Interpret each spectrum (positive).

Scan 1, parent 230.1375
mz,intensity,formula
73.0288,12,C3H5O2+
81.0701,11,C6H9+
86.0964,11,C5H12N+
93.0699,17,C7H9+
97.0286,33,C5H5O2+
99.0443,13,C5H7O2+
107.0858,14,C8H11+
109.1013,29,C8H13+
111.0804,12,C7H11O+
115.0391,26,C5H7O3+
119.0857,28,C9H11+
133.1012,87,
137.0963,23,C9H13O+ (C2H7NO3 lost)
139.0755,13,C8H11O2+ (C3H9NO2 lost)
151.1118,27,C10H15O+ (CH5NO3 lost)
153.0910,14,C9H13O2+ (C2H7NO2 lost)
161.0961,17,
173.0964,12,
173.1174,47,C9H17O3+ (C2H3NO lost)
179.1069,100,
197.1174,54,
215.1278,20,
Identity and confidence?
Best ion formula, uncertain: C11H20NO4+. Eluted at 2.0 min.

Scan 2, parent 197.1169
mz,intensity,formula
73.0287,30,C3H5O2+
81.0701,22,C6H9+
93.0700,36,C7H9+
95.0493,26,C6H7O+
95.0857,25,C7H11+
97.0287,21,C5H5O2+
109.0649,34,C7H9O+ (C4H8O2 lost)
109.1013,40,C8H13+ (C3H4O3 lost)
119.0856,28,C9H11+ (C2H6O3 lost)
125.0598,37,C7H9O2+ (C4H8O lost)
133.1013,47,
137.0600,34,C8H9O2+ (C3H8O lost)
137.0962,52,C9H13O+ (C2H4O2 lost)
147.0443,44,
151.0392,100,
151.0756,29,C9H11O2+ (C2H6O lost)
151.1120,28,C10H15O+ (CH2O2 lost)
153.0913,26,C9H13O2+ (C2H4O lost)
161.0963,24,C11H13O+ (2 H2O lost)
179.0706,68,
179.1068,55,C11H15O2+ (H2O lost)
197.1171,28,C11H17O3+ precursor
What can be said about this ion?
Composition C11H17O3+; not identified further. Eluted at 2.0 min.

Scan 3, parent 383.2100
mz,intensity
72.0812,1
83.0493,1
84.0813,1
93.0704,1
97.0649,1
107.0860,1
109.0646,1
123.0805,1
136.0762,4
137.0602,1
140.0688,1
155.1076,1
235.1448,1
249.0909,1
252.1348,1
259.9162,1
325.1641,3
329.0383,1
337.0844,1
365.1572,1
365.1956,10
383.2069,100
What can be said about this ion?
Small ions: 137.0602 C8H9O2+, 136.0762 C8H10NO+, 107.0860 C8H11+, 97.0649 C6H9O+, 93.0704 C7H9+, 84.0813 C5H10N+, 83.0493 C5H7O+, 72.0812 C4H10N+. Often a marker: 136.0762 (tyrosine immonium); isomers are possible. Eluted at 2.0 min.

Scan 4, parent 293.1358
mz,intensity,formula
71.0496,4,C4H7O+
81.0701,4,C6H9+
93.0700,4,C7H9+
95.0490,5,C6H7O+
95.0854,4,C7H11+
97.0647,4,C6H9O+
99.0442,7,C5H7O2+
107.0855,5,C8H11+
109.0649,5,C7H9O+
111.0805,4,C7H11O+
123.0439,5,C7H7O2+
123.0802,5,
124.0471,5,
125.0960,5,
139.0391,13,C7H7O3+
140.0424,9,
149.0962,5,
239.1277,4,C13H19O4+ (CH3NaO lost)
257.1372,4,
265.0361,6,
275.1283,7,
293.1353,100,C14H22NaO5+ precursor
What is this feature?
Likely formula C14H22O5 ([M+Na]+, ion C14H22NaO5+). Eluted at 2.0 min.

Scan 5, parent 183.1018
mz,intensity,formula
71.0496,7,C4H7O+
72.9375,9,
81.0701,9,C6H9+
90.9478,7,
93.0700,16,C7H9+ (C3H6O3 lost)
95.0492,13,C6H7O+ (C4H8O2 lost)
95.0856,22,C7H11+ (C3H4O3 lost)
97.0649,12,C6H9O+ (C4H6O2 lost)
99.0442,27,C5H7O2+ (C5H8O lost)
113.9638,100,
119.0857,15,C9H11+ (CH2O2 + H2O lost)
123.0442,15,C7H7O2+ (C3H8O lost)
123.0805,34,
125.0599,28,C7H9O2+ (C3H6O lost)
131.9744,48,
137.0962,23,C9H13O+ (CH2O2 lost)
141.9589,18,
147.0806,10,C10H11O+ (2 H2O lost)
155.1066,8,C9H15O2+ (CO lost)
159.9695,22,
165.0913,33,C10H13O2+ (H2O lost)
183.1023,18,C10H15O3+ precursor
Which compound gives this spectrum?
Likely formula C10H14O3 ([M+H]+, ion C10H15O3+). Eluted at 2.0 min.

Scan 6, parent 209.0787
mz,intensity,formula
71.0495,15,C4H7O+
84.9599,23,
93.0700,8,C7H9+
99.0441,6,C5H7O2+
105.0700,6,C8H9+
107.0856,7,C8H11+
109.0649,10,C7H9O+
119.0856,11,
121.0650,7,C8H9O+ (CH5NaO3 lost)
121.1013,7,
123.0805,16,
131.0857,7,
133.1013,12,
143.9969,9,
149.0599,7,C9H9O2+ (H5NaO2 lost)
149.0963,10,
149.1328,5,
151.0756,6,C9H11O2+ (H3NaO2 lost)
151.1120,16,
173.1328,7,
177.0549,7,
209.0788,100,C9H14NaO4+ precursor
Identity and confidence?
Best ion formula, uncertain: C9H14NaO4+. Eluted at 2.0 min.

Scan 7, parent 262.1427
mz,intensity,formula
81.0702,6,C6H9+
95.0857,11,C7H11+
105.0701,5,C8H9+
109.0650,11,C7H9O+
116.0706,4,C5H10NO2+
120.0810,3,C8H10N+
123.0806,30,
124.0840,4,
125.0599,4,C7H9O2+
141.0911,7,C8H13O2+
147.0806,3,C10H11O+
151.0756,14,C9H11O2+
167.0706,7,C9H11O3+ (C6H9N lost)
169.0862,5,C9H13O3+ (C6H7N lost)
175.0280,4,
175.0756,6,C11H11O2+ (C4H9NO lost)
185.0812,5,
187.0966,6,
227.1281,7,
243.1227,10,
244.1261,3,
262.1438,100,C15H20NO3+ precursor
Best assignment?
Best ion formula, uncertain: C15H20NO3+. Eluted at 2.0 min.

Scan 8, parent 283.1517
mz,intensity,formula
95.0493,2,C6H7O+
99.0442,3,C5H7O2+
109.0650,1,C7H9O+
111.0443,1,C6H7O2+
119.0857,1,C9H11+
123.0805,2,
145.1012,1,C11H13+
158.9969,2,
187.1122,1,C13H15O+ (H9NaO4 lost)
199.1118,2,
201.1278,1,
217.1226,1,
225.1106,2,C10H18NaO4+ (C3H6O lost)
227.0757,4,
229.1224,2,
241.0157,2,
243.0545,2,
247.1326,3,
251.0860,6,
259.0268,2,
265.1413,25,C13H22NaO4+ (H2O lost)
283.1513,100,C13H24NaO5+ precursor
What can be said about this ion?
Best ion formula, uncertain: C13H24NaO5+. A better scan would help confirm this. Eluted at 2.1 min.

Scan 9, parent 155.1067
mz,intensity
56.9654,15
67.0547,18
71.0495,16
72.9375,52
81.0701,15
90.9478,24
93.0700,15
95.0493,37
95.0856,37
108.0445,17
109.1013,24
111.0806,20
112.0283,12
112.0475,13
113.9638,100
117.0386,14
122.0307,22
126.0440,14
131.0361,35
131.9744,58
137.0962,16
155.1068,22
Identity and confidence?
Composition C9H15O2+; not identified further. A better scan would help confirm this. Much of the strong signal is not assigned to this ion. Eluted at 2.1 min.

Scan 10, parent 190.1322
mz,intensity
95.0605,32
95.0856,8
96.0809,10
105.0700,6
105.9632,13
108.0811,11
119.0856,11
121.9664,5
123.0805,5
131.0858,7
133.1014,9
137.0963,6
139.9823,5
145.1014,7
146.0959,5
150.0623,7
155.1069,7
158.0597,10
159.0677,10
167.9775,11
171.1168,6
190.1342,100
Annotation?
Likely formula C11H15N3 ([M+H]+, ion C11H16N3+). Eluted at 2.1 min.

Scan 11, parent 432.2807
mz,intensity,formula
73.0652,1,
87.0442,5,C4H7O2+
89.0599,100,C4H9O2+
90.0632,1,
107.0704,2,
131.0703,2,
133.0861,61,
134.0891,2,
175.0970,1,
177.1124,16,C8H17O4+
221.1389,2,
283.1755,1,
327.2010,2,
371.2276,1,
415.2542,12,C18H39O10+ (NH3 lost)
Best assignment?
[M+NH4]+ of C18H38O10, probably Nonaethylene glycol, OCCOCCOCCOCCOCCOCCOCCOCCOCCO. Eluted at 2.1 min.
Structure candidates for C18H38O10 [M+NH4]+, most likely first: Nonaethylene glycol, OCCOCCOCCOCCOCCOCCOCCOCCOCCO 0.88; other 0.12

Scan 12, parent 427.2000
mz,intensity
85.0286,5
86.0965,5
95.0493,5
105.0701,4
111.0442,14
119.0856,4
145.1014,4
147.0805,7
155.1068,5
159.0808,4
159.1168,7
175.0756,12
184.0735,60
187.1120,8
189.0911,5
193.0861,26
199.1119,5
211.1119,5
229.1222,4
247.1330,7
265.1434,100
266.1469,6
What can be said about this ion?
Probably not a sample metabolite as such: calcium adduct ion, CaC18H33N3O6+. Eluted at 2.1 min.

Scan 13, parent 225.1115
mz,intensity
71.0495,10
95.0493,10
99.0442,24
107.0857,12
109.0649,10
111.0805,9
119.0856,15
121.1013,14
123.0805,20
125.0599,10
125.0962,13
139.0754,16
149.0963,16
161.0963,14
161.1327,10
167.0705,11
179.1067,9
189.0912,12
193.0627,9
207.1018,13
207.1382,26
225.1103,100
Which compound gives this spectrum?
Losses from the precursor: H2O to 207.1018, 2 H2O to 189.0912, CH2O2 to 179.1067, CH2O2 + H2O to 161.0963. Small ions: 125.0599 C7H9O2+, 119.0856 C9H11+, 111.0805 C7H11O+, 109.0649 C7H9O+, 107.0857 C8H11+, 99.0442 C5H7O2+, 95.0493 C6H7O+, 71.0495 C4H7O+. Eluted at 2.1 min.

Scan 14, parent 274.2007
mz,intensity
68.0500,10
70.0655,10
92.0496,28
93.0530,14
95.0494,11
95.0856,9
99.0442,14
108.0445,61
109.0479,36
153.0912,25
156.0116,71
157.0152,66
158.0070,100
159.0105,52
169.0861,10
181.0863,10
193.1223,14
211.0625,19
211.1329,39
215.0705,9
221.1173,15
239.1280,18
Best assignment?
Best ion formula, uncertain: C14H28NO4+. A better scan would help confirm this. Much of the strong signal is not assigned to this ion. Eluted at 2.1 min.

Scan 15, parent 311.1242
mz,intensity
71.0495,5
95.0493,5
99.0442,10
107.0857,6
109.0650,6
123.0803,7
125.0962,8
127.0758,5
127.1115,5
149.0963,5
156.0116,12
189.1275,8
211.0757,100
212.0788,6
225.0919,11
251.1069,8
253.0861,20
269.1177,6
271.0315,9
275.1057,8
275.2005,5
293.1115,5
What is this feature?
Small ions: 127.0758 C7H11O2+, 109.0650 C7H9O+, 107.0857 C8H11+, 99.0442 C5H7O2+, 95.0493 C6H7O+, 71.0495 C4H7O+. Candidate ion formulas, none certain: C14H19N2O6+ (score 0.33, explains 44%). Eluted at 2.1 min.

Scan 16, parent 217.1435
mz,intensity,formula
55.0548,54,C4H7+
56.9654,10,
57.0341,26,C3H5O+
67.0547,18,C5H7+
69.0703,13,C5H9+
79.0545,36,C6H7+
81.0701,20,C6H9+
83.0858,36,C6H11+
93.0576,15,
97.1013,100,C7H13+
107.0856,40,C8H11+
108.0444,20,
125.0962,60,
142.1228,16,
150.0281,32,
153.0910,13,C9H13O2+ (C2H8O2 lost)
156.0116,38,
171.9854,13,
182.0089,26,
183.1020,14,C10H15O3+ (CH6O lost)
189.9959,33,
217.1438,95,C11H21O4+ precursor
What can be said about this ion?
Tentatively the lipid MG 8:0;O (C11H22O5, [M+H-H2O]+). Eluted at 2.1 min.

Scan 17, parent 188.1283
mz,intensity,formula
55.0548,11,C4H7+
67.0547,8,C5H7+
79.0545,11,C6H7+
81.0702,13,C6H9+
83.0858,36,C6H11+
93.0701,14,C7H9+ (C2H9NO3 lost)
95.0857,12,C7H11+ (C2H7NO3 lost)
97.1013,30,C7H13+ (C2H5NO3 lost)
107.0856,43,C8H11+ (CH7NO3 lost)
111.0806,8,C7H11O+ (C2H7NO2 lost)
123.0805,24,
124.1122,12,C8H14N+ (CH2O2 + H2O lost)
125.0962,46,
135.0805,32,
141.0912,6,C8H13O2+ (CH5NO lost)
142.1228,23,C8H16NO+ (CH2O2 lost)
152.1072,8,C9H14NO+ (2 H2O lost)
153.0913,30,C9H13O2+ (H2O + NH3 lost)
170.0603,5,
170.1178,100,C9H16NO2+ (H2O lost)
171.1018,10,C9H15O3+ (NH3 lost)
171.1199,5,
Best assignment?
[M+H]+ of C9H17NO3; best candidate, uncertain: 9-amino-9-oxononanoic acid, NC(=O)CCCCCCCC(=O)O. Eluted at 2.2 min.
Structure candidates for C9H17NO3 [M+H]+, most likely first: 9-amino-9-oxononanoic acid, NC(=O)CCCCCCCC(=O)O 0.51; 8-amino-7-oxononanoic acid, CC(N)C(=O)CCCCCC(=O)O 0.07; 8-amino-2-methyl-8-oxooctanoic acid, CC(CCCCCC(N)=O)C(=O)O 0.05; other 0.37

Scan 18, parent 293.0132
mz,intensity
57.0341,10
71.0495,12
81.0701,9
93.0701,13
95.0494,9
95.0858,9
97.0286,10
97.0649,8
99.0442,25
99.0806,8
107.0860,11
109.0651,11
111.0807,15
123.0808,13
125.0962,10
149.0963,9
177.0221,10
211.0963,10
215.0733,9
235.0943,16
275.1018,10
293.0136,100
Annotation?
Composition C9H10N4NaO2S2+; not identified further. This ion alone may not settle the call. Eluted at 2.2 min.

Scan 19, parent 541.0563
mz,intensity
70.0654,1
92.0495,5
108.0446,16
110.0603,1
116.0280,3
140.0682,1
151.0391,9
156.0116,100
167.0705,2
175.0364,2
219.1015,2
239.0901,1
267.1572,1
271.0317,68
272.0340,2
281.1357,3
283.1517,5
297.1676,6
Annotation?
Possibly a dimer of the ion at 271.0317. Small ions: 108.0446 C6H6NO+, 92.0495 C6H6N+. Eluted at 2.2 min.

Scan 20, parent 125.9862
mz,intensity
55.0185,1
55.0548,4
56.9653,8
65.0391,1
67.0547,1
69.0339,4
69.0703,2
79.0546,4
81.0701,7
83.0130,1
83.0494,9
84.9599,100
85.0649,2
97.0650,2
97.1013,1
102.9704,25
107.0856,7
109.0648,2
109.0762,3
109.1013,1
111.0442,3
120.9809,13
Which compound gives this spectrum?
Unassigned. Eluted at 2.2 min.

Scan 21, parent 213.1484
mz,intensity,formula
57.0341,36,C3H5O+
83.0858,28,C6H11+
93.0700,38,C7H9+
95.0856,41,C7H11+
99.0442,38,C5H7O2+
107.0493,50,C7H7O+
107.0856,30,C8H11+
111.0806,29,C7H11O+
119.0857,29,C9H11+ (C3H10O3 lost)
135.0807,29,
135.1169,44,
137.0963,55,C9H13O+ (C3H8O2 lost)
140.0470,28,
153.0913,35,C9H13O2+ (C3H8O lost)
155.0705,34,C8H11O3+ (C4H10 lost)
155.1069,36,C9H15O2+ (C3H6O lost)
159.1170,32,C12H15+ (3 H2O lost)
163.0393,27,
163.0757,33,
167.0705,100,
177.1277,31,C12H17O+ (2 H2O lost)
195.1024,36,
What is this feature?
Likely formula C12H20O3 ([M+H]+, ion C12H21O3+). Eluted at 2.2 min.

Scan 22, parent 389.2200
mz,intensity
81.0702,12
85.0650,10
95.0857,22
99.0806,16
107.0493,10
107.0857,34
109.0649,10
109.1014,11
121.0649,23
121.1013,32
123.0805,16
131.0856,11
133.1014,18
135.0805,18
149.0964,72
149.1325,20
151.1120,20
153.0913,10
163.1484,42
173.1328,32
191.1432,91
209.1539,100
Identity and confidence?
Small ions: 173.1328 C13H17+, 163.1484 C12H19+, 151.1120 C10H15O+, 149.1325 C11H17+, 131.0856 C10H11+, 121.0649 C8H9O+, 109.1014 C8H13+, 109.0649 C7H9O+, 107.0857 C8H11+, 107.0493 C7H7O+, 99.0806 C6H11O+, 95.0857 C7H11+, 85.0650 C5H9O+, 81.0702 C6H9+. Eluted at 2.2 min.

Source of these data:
Source: Homo sapiens
Instrument: Q Exactive
Study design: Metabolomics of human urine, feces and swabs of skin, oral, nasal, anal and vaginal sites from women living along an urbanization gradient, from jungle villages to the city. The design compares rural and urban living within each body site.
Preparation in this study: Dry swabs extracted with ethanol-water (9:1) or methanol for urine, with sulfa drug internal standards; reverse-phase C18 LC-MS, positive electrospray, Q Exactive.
Method: C18 positive ESI, Q Exactive
Clinical group: healthy
Material: vagina
Extract: ethanol-water (9:1)
Title: Amerindians UrbanizationGradient
